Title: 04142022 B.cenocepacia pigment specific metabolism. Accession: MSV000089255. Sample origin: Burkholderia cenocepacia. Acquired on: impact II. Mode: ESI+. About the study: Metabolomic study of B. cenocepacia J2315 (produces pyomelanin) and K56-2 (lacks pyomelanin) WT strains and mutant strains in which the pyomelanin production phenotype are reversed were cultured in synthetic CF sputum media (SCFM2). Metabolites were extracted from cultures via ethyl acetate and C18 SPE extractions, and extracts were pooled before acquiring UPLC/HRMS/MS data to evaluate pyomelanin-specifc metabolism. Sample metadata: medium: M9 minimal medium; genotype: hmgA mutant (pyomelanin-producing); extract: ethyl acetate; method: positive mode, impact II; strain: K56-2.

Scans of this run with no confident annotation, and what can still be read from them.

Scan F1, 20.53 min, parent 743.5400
95.085  56 C7H11+
97.101  47 C7H13+
109.101  41 C8H13+
120.966  59
135.116  41 C10H15+
589.519  56 C38H69O4+
603.533  135
604.538  47
741.521  110
743.541  999 C43H76NaO8+ precursor
Annotation: Ion formula probably C43H76NaO8+.

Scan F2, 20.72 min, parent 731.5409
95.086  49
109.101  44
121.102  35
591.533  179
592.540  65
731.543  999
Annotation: Low-mass fragments fit 121.102 C9H13+, 109.101 C8H13+, 95.086 C7H11+. Tentative formulas, best first: C44H75O8+, score 0.21. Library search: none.

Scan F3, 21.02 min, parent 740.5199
81.070  163 C6H9+
83.085  165 C6H11+
95.086  229 C7H11+
109.101  172 C8H13+
120.966  999
164.008  228 C2H8NNaO4P+
178.024  140 C3H10NNaO4P+
239.237  166 C16H31O+
563.505  301 C36H67O4+
740.517  184 C39H76NNaO8P+ precursor
Annotation: The ion is C39H76NNaO8P+.

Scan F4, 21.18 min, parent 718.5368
81.070  238 C6H9+
83.086  205 C6H11+
85.101  165 C6H13+
95.086  393 C7H11+
109.101  254 C8H13+
239.238  154 C16H31O+
563.503  999 C36H67O4+
564.507  397
577.517  298 C37H69O4+
718.537  970 C39H77NO8P+ precursor
Annotation: Likely the lipid PE 34:1 (C39H76NO8P, [M+H]+).

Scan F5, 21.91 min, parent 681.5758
70.065  238 C4H8N+
115.086  999 C5H11N2O+
116.071  254 C5H10NO2+
116.086  118
133.097  86 C5H13N2O2+
333.290  63 C21H37N2O+
351.301  91 C21H39N2O2+
352.285  192 C21H38NO3+
369.311  62 C21H41N2O3+
681.576  513 C40H77N2O6+ precursor
Annotation: [M+H]+ of C40H76N2O6; a weak lead is CCCCCCCCCCCCCC(CC(=O)NC(CCCN)C(=O)O)OC(=O)CC(O)CCCCCCCC1CC1CCCCCC or something close to it.
Possible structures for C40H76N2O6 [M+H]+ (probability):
  CCCCCCCCCCCCCC(CC(=O)NC(CCCN)C(=O)O)OC(=O)C(O)CCCCCCCCC1CC1CCCCCC 0.30
  CCCCCCCCCCCCCC(CC(=O)NC(CCCN)C(=O)O)OC(=O)CC(O)CCCCCCCC1CC1CCCCCC 0.30
  something else 0.40
